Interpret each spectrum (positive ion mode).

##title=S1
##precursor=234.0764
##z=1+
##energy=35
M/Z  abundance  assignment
234.0756  37  C7H17NNaO4S+ (precursor)
217.1074  10
173.0811  11
163.0040  3
155.0700  5
144.9927  100  C3H6NaO3S+ loss of C4H11NO
116.1156  3
112.0734  16  C4H11NNaO+ loss of C3H6O3S
111.0446  3
END
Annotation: Tentatively C[N+](C)(CCO)CCCS(=O)(=O)[O-] (C7H17NO4S, [M+Na]+). Class: Organic sulfonic acids and derivatives. (p = 0.59). It comes off at 16.0 min.
Chance of each structure for C7H17NO4S [M+Na]+: C[N+](C)(CCO)CCCS(=O)(=O)[O-]: 59% | other: 41%

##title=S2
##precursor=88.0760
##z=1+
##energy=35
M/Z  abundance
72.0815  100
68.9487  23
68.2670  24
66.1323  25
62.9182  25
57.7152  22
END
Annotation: Ion formula probably C4H10NO+. It comes off at 16.4 min.

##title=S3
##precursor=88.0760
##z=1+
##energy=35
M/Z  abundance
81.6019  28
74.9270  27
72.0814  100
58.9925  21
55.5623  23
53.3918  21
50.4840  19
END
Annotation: The ion is C4H10NO+. A better scan would help confirm this. Some main peaks are unassigned, so the spectrum may be mixed. It comes off at 15.8 min.

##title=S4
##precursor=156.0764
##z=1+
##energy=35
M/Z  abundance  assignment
156.0764  21  C6H10N3O2+ (precursor)
110.0714  100  C5H8N3+ loss of CH2O2
107.1177  14
95.0608  19  C5H7N2+ loss of CH3NO2
END
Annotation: Ion C6H10N3O2+, likely [M+H]+ of C6H9N3O2; structure open. (p = 0.72) The spectrum may be mixed. It comes off at 15.8 min.
Chance of each structure for C6H9N3O2 [M+H]+: histidine, NC(Cc1c[nH]cn1)C(=O)O: 33% | 3-Imidazolyl-alanine, NC(Cc1ncc[nH]1)C(=O)O: 8% | Cc1ncc(N)n1CC(=O)O (in silico): 4% | other: 55%

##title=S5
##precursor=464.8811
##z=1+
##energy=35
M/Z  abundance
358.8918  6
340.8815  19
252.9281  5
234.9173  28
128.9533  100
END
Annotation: Likely inorganic or metal-containing ion. (p = 0.80). It comes off at 16.5 min.

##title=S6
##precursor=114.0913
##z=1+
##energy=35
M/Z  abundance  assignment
98.9009  29
95.0284  32
88.0764  68  C4H10NO+ loss of C2H2
70.0658  100  C4H8N+ loss of C2H4O
END
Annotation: Ion C6H12NO+, likely [M+H]+ of C6H11NO; structure open. (p = 0.77). It comes off at 16.3 min.
Chance of each structure for C6H11NO [M+H]+: 2,4,5-trimethyl-2,5-dihydro-1,3-oxazole, CC1=NC(C)OC1C: 26% | other: 74%

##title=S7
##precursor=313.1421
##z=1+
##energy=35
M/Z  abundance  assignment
260.9496  6
193.1339  3
149.0231  46  C8H5O3+ loss of C11H16O
144.9272  12
128.9535  8
91.0546  100  C7H7+
END
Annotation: [M+H]+ of C19H20O4; probably Benzyl butyl phthalate, CCCCOC(=O)c1ccccc1C(=O)OCc1ccccc1 or a near isomer. Class: Benzene and substituted derivatives. (p = 0.85). It comes off at 16.2 min.
Chance of each structure for C19H20O4 [M+H]+: Benzyl butyl phthalate, CCCCOC(=O)c1ccccc1C(=O)OCc1ccccc1: 85% | other: 15%

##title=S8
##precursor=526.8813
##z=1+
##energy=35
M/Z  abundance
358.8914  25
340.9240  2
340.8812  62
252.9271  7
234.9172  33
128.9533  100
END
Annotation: Likely inorganic or metal-containing ion. (p = 0.80). It comes off at 16.3 min.

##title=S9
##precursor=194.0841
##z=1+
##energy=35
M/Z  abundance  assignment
194.0843  100  C7H16NO3S+ (precursor)
147.0803  19
141.0216  6
135.0443  9
134.1062  3
123.0111  32  C3H7O3S+ loss of C4H9N
114.0806  3
87.0444  6  C4H7O2+ loss of C3H9NOS
72.0814  62  C4H10N+ loss of C3H6O3S
71.0736  4
END
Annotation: Ion formula probably C7H16NO3S+. (p = 0.77). It comes off at 16.0 min.

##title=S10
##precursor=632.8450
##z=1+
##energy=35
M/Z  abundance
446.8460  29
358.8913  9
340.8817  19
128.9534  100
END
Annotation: Likely inorganic or metal-containing ion. (p = 0.80). It comes off at 16.4 min.

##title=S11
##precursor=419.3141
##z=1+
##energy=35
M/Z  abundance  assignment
252.9503  6
149.0233  100  C8H5O3+
119.8545  7
91.0983  6
85.1018  36  C6H13+
71.0862  67  C5H11+
57.0707  15  C4H9+
56.0004  5
END
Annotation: Ion C26H43O4+, likely [M+H]+ of C26H42O4; structure open. (p = 0.98). It comes off at 16.0 min.
Chance of each structure for C26H42O4 [M+H]+: Diisononyl phthalate, CC(C)CCCCCCOC(=O)c1ccccc1C(=O)OCCCCCCC(C)C: 30% | Bis(3,5,5-trimethylhexyl) phthalate, CC(CCOC(=O)c1ccccc1C(=O)OCCC(C)CC(C)(C)C)CC(C)(C)C: 5% | bis(2,4-dimethylheptyl) benzene-1,2-dicarboxylate, CCCC(C)CC(C)COC(=O)c1ccccc1C(=O)OCC(C)CC(C)CCC: 3% | other: 62%

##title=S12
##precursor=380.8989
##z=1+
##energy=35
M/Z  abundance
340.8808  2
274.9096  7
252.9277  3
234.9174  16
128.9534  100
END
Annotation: Likely inorganic or metal-containing ion. (p = 0.80). It comes off at 16.3 min.

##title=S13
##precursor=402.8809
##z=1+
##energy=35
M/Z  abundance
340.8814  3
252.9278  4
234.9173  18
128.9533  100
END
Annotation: Likely inorganic or metal-containing ion. (p = 0.80). It comes off at 16.4 min.

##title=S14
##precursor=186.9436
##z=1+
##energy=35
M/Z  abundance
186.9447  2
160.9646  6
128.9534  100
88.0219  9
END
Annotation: Likely inorganic or metal-containing ion. (p = 0.80). It comes off at 16.0 min.

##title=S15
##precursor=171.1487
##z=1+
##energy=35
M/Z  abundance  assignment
171.1490  100  C9H19N2O+ (precursor)
154.0861  14
142.0851  4
135.1169  4
133.0710  3
130.9576  5
126.0912  10  C7H12NO+ loss of C2H7N
125.1073  93  C7H13N2+ loss of C2H6O
114.0912  6  C6H12NO+ loss of C3H7N
105.0997  3
89.0714  55  C3H9N2O+ loss of C6H10
83.0857  12  C6H11+ loss of C3H8N2O
72.0449  33  C3H6NO+ loss of C6H13N
END
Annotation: Ion C9H19N2O+, likely [M+H]+ of C9H18N2O; structure open. (p = 0.79) The spectrum may be mixed. It comes off at 16.2 min.

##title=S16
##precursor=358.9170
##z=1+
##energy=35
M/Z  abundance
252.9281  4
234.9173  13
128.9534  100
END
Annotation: Likely inorganic or metal-containing ion. (p = 0.80). It comes off at 16.4 min.

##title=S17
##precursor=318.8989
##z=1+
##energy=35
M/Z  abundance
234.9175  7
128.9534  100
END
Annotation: Likely inorganic or metal-containing ion. (p = 0.80). It comes off at 16.3 min.

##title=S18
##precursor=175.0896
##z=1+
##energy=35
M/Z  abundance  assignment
130.0320  100  C5H8NOS+ loss of C2H7N
128.9507  4
116.0707  11
88.0219  79  C3H6NS+ loss of C4H9NO
86.0067  5  C3H4NS+ loss of C4H11NO
83.9919  4
70.0657  13  C4H8N+ loss of C3H7NOS
62.9863  5
60.0564  11
59.8904  4
57.0392  3
END
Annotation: Tentatively N,N-dimethylmorpholine-4-carbothioamide, CN(C)C(=S)N1CCOCC1 (C7H14N2OS, [M+H]+). (p = 0.57). It comes off at 16.0 min.
Chance of each structure for C7H14N2OS [M+H]+: N,N-dimethylmorpholine-4-carbothioamide, CN(C)C(=S)N1CCOCC1: 57% | other: 43%

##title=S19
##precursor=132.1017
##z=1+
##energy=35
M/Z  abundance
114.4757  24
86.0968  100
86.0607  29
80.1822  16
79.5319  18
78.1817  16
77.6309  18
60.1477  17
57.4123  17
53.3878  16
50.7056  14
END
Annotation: Ion C6H14NO2+, likely [M+H]+ of C6H13NO2; structure open. The spectrum may be mixed. It comes off at 16.0 min.

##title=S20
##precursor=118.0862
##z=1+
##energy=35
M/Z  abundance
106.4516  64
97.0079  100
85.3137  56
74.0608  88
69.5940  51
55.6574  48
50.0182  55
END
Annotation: Ion formula probably C5H12NO2+. Some main peaks are unassigned, so the spectrum may be mixed. It comes off at 16.3 min.

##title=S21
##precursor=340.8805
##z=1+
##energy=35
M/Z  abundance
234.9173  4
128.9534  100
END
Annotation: Likely inorganic or metal-containing ion. A better scan would help confirm this. (p = 0.78). It comes off at 16.4 min.

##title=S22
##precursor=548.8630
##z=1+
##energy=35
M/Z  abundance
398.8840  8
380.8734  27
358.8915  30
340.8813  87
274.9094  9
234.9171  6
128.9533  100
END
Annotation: Likely inorganic or metal-containing ion. (p = 0.80). It comes off at 16.5 min.

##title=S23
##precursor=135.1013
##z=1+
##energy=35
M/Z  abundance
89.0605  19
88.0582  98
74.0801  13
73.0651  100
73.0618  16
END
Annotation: Ion C6H15O3+, likely [M+H]+ of C6H14O3; structure open. Some main peaks are unassigned, so the spectrum may be mixed. It comes off at 15.7 min.

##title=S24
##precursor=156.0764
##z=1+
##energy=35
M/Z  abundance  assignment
156.0771  26  C6H10N3O2+ (precursor)
129.1323  24
110.0717  100  C5H8N3+ loss of CH2O2
60.9636  25
END
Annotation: Ion C6H10N3O2+, likely [M+H]+ of C6H9N3O2; structure open. (p = 0.77). It comes off at 16.2 min.
Chance of each structure for C6H9N3O2 [M+H]+: histidine, NC(Cc1c[nH]cn1)C(=O)O: 34% | Cc1ncc(N)n1CC(=O)O (in silico): 5% | 3-(1-Pyrazolyl)-alanine, NC(Cn1cccn1)C(=O)O: 4% | other: 57%

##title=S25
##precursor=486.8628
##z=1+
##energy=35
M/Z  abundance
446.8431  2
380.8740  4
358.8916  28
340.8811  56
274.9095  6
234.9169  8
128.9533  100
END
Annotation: Likely inorganic or metal-containing ion. (p = 0.80). It comes off at 16.5 min.

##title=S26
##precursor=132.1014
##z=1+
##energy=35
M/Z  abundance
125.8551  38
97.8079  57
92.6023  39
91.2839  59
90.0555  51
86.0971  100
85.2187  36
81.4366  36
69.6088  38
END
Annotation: Ion C6H14NO2+, likely [M+H]+ of C6H13NO2; structure open. Some main peaks are unassigned, so the spectrum may be mixed. It comes off at 16.4 min.

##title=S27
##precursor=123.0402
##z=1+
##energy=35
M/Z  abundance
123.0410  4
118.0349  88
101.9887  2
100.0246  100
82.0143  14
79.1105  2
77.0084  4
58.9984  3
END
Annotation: Likely magnesium adduct ion: MgC4H7N2O+. (p = 0.89). It comes off at 15.9 min.

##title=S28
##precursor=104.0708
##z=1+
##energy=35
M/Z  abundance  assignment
104.0709  88  C4H10NO2+ (precursor)
86.0605  100  C4H8NO+ loss of H2O
77.0471  9
58.0659  19  C3H8N+ loss of CH2O2
57.0343  17  C3H5O+ loss of CH5NO
END
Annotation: Tentatively 3-aminoisobutanoic acid, CC(CN)C(=O)O (C4H9NO2, [M+H]+). (p = 0.62). It comes off at 16.1 min.
Chance of each structure for C4H9NO2 [M+H]+: 3-aminoisobutanoic acid, CC(CN)C(=O)O: 62% | other: 38%

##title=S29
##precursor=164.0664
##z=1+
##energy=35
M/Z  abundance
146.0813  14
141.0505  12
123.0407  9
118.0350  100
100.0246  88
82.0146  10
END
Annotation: Likely magnesium adduct ion: MgC6H10N3O+. (p = 0.65). It comes off at 16.1 min.

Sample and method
Source: Mus musculus
MS platform: Thermo Q Exactive Orbitrap
Material: maternal serum
Genotype: Akita diabetic dam
Health: diabetic pregnancy (hyperglycemic)
Time: embryonic day 10
Treatment: 13C-glucose infusion of dam for 3 hours
Title: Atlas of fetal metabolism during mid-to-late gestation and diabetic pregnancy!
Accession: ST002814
